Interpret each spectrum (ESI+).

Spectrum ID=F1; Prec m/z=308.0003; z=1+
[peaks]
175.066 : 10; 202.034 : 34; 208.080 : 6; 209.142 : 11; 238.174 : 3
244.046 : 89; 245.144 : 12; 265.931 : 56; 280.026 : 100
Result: Likely inorganic or metal-containing ion. A better scan would help confirm this. Confidence 0.78. Observed at 56.8 min. Energy setting: 35.

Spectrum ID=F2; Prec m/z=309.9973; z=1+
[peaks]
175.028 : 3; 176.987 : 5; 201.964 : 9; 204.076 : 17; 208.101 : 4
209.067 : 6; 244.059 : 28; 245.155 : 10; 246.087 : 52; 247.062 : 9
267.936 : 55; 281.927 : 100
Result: Likely inorganic or metal-containing ion. A better scan would help confirm this. Confidence 0.78. Observed at 56.8 min. Energy setting: 35.

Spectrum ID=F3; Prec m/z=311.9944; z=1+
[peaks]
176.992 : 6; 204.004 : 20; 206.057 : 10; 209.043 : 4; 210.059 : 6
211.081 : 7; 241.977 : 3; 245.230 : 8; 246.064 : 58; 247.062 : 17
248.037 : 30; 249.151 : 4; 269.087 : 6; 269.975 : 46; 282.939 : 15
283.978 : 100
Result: Likely metal adduct ion. A better scan would help confirm this. Confidence 0.69. Observed at 56.9 min. Energy setting: 35.

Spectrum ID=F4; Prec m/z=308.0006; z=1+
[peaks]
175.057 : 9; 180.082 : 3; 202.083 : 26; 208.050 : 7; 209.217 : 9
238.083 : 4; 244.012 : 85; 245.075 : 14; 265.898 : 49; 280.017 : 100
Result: Likely inorganic or metal-containing ion. A better scan would help confirm this. Confidence 0.78. Observed at 56.9 min. Energy setting: 35.

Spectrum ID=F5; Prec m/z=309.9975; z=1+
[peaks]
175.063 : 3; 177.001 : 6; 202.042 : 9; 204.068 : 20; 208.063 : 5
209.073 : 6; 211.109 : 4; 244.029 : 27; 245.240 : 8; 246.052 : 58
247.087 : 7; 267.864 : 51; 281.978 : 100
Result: Likely inorganic or metal-containing ion. A better scan would help confirm this. Confidence 0.78. Observed at 56.9 min. Energy setting: 35.

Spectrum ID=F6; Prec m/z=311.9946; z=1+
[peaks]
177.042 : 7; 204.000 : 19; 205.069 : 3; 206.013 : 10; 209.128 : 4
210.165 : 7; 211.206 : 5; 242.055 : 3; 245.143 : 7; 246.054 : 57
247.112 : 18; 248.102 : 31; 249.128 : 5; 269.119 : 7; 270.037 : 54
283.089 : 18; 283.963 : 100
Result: Likely inorganic or metal-containing ion. A better scan would help confirm this. Confidence 0.78. Observed at 56.9 min. Energy setting: 35.

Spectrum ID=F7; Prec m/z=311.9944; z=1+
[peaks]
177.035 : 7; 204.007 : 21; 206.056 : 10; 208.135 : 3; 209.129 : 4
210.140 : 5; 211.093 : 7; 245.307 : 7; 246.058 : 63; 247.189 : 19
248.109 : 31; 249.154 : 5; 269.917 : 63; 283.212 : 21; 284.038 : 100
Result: Likely inorganic or metal-containing ion. A better scan would help confirm this. Confidence 0.78. Observed at 56.9 min. Energy setting: 35.

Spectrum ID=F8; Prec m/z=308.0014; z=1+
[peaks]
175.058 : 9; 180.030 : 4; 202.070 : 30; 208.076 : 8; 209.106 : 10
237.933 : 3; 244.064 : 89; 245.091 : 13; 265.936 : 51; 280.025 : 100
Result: Likely inorganic or metal-containing ion. A better scan would help confirm this. Confidence 0.78. Observed at 56.9 min. Energy setting: 35.

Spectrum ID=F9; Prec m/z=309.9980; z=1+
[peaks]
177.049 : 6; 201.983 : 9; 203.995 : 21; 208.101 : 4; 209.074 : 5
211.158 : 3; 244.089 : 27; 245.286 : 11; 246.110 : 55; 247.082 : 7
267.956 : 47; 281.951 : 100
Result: Likely inorganic or metal-containing ion. A better scan would help confirm this. Confidence 0.78. Observed at 56.9 min. Energy setting: 35.

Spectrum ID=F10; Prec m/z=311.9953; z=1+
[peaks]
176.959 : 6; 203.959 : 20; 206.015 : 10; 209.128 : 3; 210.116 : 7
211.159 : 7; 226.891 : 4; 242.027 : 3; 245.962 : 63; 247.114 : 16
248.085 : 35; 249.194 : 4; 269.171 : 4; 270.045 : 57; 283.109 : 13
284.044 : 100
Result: Likely inorganic or metal-containing ion. A better scan would help confirm this. Confidence 0.78. Observed at 56.9 min. Energy setting: 35.

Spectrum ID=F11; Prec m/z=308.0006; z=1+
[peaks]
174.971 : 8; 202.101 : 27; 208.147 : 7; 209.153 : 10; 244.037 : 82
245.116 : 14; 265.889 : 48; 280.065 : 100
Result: Likely inorganic or metal-containing ion. A better scan would help confirm this. Confidence 0.78. Observed at 56.9 min. Energy setting: 35.

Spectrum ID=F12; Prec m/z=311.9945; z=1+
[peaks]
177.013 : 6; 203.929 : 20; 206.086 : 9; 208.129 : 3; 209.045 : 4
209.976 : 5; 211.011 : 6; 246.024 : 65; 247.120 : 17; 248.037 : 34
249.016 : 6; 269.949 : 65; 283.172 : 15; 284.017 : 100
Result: Likely metal adduct ion. A better scan would help confirm this. Confidence 0.69. Observed at 57.0 min. Energy setting: 35.

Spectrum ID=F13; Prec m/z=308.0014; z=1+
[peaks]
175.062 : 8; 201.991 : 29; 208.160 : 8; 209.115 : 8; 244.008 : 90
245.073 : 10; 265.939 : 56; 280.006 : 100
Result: Likely inorganic or metal-containing ion. A better scan would help confirm this. Confidence 0.78. Observed at 57.0 min. Energy setting: 35.

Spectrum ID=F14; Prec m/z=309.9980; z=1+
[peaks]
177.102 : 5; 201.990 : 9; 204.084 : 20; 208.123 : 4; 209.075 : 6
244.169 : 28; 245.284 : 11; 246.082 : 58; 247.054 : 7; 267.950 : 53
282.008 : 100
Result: Likely inorganic or metal-containing ion. A better scan would help confirm this. Confidence 0.78. Observed at 57.0 min. Energy setting: 35.

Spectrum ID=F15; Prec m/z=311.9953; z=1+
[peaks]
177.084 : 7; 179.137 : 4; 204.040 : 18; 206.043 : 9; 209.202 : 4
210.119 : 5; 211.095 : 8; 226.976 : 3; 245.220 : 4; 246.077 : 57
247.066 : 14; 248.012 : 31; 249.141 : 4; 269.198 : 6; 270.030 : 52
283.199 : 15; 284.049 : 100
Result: Likely inorganic or metal-containing ion. A better scan would help confirm this. Confidence 0.78. Observed at 57.0 min. Energy setting: 35.

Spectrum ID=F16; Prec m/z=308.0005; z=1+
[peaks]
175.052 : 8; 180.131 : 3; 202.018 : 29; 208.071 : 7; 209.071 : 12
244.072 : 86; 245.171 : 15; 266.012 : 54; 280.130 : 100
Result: Likely inorganic or metal-containing ion. A better scan would help confirm this. Confidence 0.78. Observed at 57.0 min. Energy setting: 35.

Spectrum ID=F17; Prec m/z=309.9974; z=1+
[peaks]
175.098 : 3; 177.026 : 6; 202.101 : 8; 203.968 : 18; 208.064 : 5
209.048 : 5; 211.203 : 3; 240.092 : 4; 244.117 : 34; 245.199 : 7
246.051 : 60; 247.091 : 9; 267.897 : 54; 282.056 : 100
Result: Likely inorganic or metal-containing ion. A better scan would help confirm this. Confidence 0.78. Observed at 57.0 min. Energy setting: 35.

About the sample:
Species named by the depositors: Brassica oleracea var. capitata
Acquired on: LTQ-FT (Thermo Fisher Scientific)
Sample metadata: cultivar: Satsuki Jouou; tissue: leaf; organism: Brassica oleracea var. capitata
Study: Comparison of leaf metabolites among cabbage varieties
